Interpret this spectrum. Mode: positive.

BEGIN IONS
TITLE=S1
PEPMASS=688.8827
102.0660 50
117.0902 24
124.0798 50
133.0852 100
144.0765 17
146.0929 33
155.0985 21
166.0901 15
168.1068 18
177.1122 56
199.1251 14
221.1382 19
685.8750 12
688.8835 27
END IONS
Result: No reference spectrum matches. Formula: undetermined. Fragments with one fitting formula: 133.0852 C6H13O3+, 117.0902 C6H13O2+. Possible markers: 133.0852 (polyethylene glycol unit). Retention time: 10.2 min.

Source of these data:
Sample origin: Photorhabdus or Xenorhabdus
MS platform: impact
Preparation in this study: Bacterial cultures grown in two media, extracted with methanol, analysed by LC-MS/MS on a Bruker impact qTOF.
Method: Bruker impact qTOF LC-MS/MS
Extract: methanol
Material: bacterial culture extract
Data set: PhotoXeno Thai screen
Keywords: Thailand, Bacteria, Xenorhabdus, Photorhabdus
